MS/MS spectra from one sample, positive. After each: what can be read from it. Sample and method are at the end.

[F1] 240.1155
55.0551 ... 460 "C4H7+"
57.0707 ... 677 "C4H9+"
59.0501 ... 515 "C3H7O+"
69.0705 ... 999 "C5H9+"
81.0703 ... 368 "C6H9+"
83.0860 ... 645 "C6H11+"
95.0859 ... 387 "C7H11+"
97.1017 ... 308 "C7H13+"
105.0339 ... 510 "C7H5O+"
106.0373 ... 679
140.0469 ... 370
164.0788 ... 504
222.1501 ... 320
223.2064 ... 472
-> Ion formula probably C13H19ClNO+. Estimated probability 0.75. Observed at 549 s.

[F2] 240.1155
55.0550 ... 479 "C4H7+"
57.0706 ... 539 "C4H9+"
67.0549 ... 221 "C5H7+"
69.0706 ... 999 "C5H9+"
81.0704 ... 346 "C6H9+"
83.0860 ... 627 "C6H11+"
95.0859 ... 329 "C7H11+"
97.0654 ... 240 "C6H9O+"
97.1015 ... 274 "C7H13+"
105.0340 ... 243 "C7H5O+"
106.0376 ... 264
164.0788 ... 284
205.1949 ... 493
223.2061 ... 250
-> Ion formula probably C13H19ClNO+. Estimated probability 0.53. Observed at 550 s.

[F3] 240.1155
55.0550 ... 554 "C4H7+"
57.0707 ... 524 "C4H9+"
67.0550 ... 248 "C5H7+"
69.0705 ... 999 "C5H9+"
81.0705 ... 332 "C6H9+"
83.0861 ... 939 "C6H11+"
95.0857 ... 359 "C7H11+"
97.1016 ... 377 "C7H13+"
100.0761 ... 253 "C5H10NO+"
114.0915 ... 228 "C6H12NO+"
135.1176 ... 273 "C10H15+"
149.1326 ... 275 "C11H17+ (loss of C2H2ClNO)"
205.1953 ... 529
223.2060 ... 442
-> Ion formula probably C13H19ClNO+. Estimated probability 0.53. Observed at 551 s.

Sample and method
Source given for the study: chemicals
Instrument: Q Exactive Plus
Time: 10080 min
Setting: Floor surface
Material: phenylacetyl L-glutamine
Dose: 10 uM
Project: Swabbing Project Massive Documents data
Tags: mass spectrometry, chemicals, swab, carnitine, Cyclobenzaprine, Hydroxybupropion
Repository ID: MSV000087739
